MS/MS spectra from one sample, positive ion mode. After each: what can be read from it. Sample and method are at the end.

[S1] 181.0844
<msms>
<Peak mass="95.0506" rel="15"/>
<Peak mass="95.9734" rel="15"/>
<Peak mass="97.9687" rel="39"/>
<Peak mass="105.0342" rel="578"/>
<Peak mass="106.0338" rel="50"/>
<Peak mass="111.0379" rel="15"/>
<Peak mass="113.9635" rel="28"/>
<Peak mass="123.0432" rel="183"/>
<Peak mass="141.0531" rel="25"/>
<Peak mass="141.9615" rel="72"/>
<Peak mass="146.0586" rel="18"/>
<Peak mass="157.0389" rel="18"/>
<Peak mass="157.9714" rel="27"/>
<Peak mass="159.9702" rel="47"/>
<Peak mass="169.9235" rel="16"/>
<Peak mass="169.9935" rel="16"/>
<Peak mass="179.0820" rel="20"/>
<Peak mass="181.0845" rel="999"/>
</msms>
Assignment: Likely inorganic or metal-containing ion. A better scan would help confirm this. (p = 0.76). RT 3.3 min.

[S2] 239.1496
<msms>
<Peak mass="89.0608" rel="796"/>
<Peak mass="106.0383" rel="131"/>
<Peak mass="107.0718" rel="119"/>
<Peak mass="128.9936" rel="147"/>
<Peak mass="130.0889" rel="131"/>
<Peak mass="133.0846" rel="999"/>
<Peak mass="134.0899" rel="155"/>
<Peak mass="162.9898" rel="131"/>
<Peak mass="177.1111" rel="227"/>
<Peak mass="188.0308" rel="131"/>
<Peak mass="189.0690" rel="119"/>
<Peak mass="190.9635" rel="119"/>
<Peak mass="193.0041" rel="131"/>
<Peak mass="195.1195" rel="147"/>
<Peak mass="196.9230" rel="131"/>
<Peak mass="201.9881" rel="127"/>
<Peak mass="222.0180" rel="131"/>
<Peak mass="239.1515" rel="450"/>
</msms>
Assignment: Ion formula probably C10H23O6+. RT 3.3 min.

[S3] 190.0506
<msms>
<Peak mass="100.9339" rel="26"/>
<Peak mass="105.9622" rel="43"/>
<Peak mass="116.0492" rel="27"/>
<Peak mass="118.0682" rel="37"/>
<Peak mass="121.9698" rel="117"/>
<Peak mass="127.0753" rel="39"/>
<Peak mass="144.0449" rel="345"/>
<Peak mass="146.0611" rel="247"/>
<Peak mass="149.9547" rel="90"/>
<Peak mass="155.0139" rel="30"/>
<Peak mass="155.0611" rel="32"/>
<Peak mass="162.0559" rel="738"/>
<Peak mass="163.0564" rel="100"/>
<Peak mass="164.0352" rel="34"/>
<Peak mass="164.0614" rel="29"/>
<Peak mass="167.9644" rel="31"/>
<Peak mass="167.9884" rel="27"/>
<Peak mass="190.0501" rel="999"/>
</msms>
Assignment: Ion formula probably C10H8NO3+. (p = 0.71). RT 3.3 min.
Chance of each structure for C10H7NO3 [M+H]+: Kynurenic acid, O=C(O)c1cc(=O)c2ccccc2[nH]1: 0.38; none of these: 0.62
Fragment ions: m/z 190.0501 precursor; m/z 164.0352 C8H6NO3+; m/z 162.0559 C9H8NO2+; m/z 146.0611 C9H8NO+; m/z 144.0449 C9H6NO+

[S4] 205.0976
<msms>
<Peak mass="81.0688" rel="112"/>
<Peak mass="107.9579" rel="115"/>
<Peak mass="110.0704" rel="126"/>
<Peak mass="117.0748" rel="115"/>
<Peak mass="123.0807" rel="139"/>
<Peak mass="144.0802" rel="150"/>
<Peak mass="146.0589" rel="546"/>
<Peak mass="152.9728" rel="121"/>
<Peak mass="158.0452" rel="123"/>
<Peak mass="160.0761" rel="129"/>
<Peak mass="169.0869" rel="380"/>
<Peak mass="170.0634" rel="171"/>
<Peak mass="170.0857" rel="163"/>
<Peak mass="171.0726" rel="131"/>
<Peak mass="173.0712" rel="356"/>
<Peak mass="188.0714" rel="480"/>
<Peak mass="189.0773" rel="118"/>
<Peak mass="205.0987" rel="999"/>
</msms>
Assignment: C11H13N2O2+; most likely C11H12N2O2 as [M+H]+. No structure assigned. RT 3.3 min.

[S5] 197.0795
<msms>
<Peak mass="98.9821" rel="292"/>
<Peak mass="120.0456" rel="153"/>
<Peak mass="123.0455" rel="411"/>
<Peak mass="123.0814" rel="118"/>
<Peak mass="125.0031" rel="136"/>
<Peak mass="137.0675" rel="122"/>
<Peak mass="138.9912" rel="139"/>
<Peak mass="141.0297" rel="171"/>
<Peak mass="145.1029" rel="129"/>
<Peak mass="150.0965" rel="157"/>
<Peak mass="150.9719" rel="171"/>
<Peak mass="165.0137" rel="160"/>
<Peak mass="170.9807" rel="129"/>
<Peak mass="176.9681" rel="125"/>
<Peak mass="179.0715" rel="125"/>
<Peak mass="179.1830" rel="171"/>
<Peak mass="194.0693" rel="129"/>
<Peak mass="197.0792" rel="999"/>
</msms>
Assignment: Fragments with one fitting formula: 141.0297 C5H5N2O3+, 123.0455 C7H7O2+. RT 3.4 min.

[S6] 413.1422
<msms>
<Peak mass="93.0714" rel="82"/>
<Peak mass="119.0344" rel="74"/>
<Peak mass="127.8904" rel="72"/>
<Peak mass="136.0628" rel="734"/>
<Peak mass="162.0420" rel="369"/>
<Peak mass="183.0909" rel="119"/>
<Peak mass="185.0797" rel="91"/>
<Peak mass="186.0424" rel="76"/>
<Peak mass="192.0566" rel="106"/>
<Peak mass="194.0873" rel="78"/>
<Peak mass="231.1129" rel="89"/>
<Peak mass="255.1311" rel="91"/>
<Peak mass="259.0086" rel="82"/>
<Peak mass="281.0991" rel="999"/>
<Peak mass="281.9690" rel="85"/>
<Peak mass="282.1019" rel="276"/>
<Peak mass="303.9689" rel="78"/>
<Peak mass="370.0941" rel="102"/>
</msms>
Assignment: [M+H]+ of C15H20N6O8, probably N6-Threonylcarbamoyladenosine, CC(O)C(NC(=O)Nc1ncnc2c1ncn2C1OC(CO)C(O)C1O)C(=O)O. Likely class: Purine nucleosides. (p = 0.79). RT 3.4 min.
Chance of each structure for C15H20N6O8 [M+H]+: N6-Threonylcarbamoyladenosine, CC(O)C(NC(=O)Nc1ncnc2c1ncn2C1OC(CO)C(O)C1O)C(=O)O: 0.79; CC(O)C(NC(=O)Nc1ncnc2c1ncn2C1(CO)OCC(O)C1O)C(=O)O: 0.04; CC(O)C(NC(=O)Nc1ncnc2c1ncn2C1(O)COC(CO)C1O)C(=O)O: 0.04; none of these: 0.13
Fragment ions: m/z 281.0991 C9H17N2O8+; m/z 183.0909 C9H13NO3+•; m/z 162.0420 C6H4N5O+; m/z 136.0628 C5H6N5+ protonated adenine; m/z 119.0344 C4H7O4+

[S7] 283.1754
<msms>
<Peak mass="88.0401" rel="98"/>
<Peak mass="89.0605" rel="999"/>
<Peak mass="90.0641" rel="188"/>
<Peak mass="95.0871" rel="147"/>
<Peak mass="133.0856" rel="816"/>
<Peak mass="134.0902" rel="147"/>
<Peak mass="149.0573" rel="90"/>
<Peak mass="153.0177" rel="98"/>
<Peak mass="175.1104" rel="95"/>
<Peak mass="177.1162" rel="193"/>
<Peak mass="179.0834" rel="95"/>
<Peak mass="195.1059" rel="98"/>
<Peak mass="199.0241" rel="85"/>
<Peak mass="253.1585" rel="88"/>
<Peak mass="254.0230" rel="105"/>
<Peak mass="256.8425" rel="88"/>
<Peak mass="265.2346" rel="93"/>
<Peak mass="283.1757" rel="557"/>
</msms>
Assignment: [M+H]+ of C12H26O7; best candidate, uncertain: Hexaethylene glycol, OCCOCCOCCOCCOCCOCCO. RT 3.5 min.

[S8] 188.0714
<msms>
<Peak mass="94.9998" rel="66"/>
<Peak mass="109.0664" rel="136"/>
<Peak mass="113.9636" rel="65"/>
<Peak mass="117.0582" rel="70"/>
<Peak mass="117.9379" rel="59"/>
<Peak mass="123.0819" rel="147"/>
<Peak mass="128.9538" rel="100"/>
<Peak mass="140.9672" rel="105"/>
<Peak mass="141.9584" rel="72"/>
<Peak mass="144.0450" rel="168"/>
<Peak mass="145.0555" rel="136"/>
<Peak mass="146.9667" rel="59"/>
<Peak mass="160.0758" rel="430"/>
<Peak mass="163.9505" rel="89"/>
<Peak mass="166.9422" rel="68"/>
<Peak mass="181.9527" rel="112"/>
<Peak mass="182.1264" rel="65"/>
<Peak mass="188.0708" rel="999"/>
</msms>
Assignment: Ion formula probably C11H10NO2+. RT 3.5 min.

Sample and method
Source: Mus musculus
Acquired on: maXis 4G
Preparation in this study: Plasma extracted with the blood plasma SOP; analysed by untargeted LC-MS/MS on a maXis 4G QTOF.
Group: germ-free mouse
Dataset: Nobel twin study blood plasma
Keywords: blood, serum, twins, NAFLD, Cirrhosis
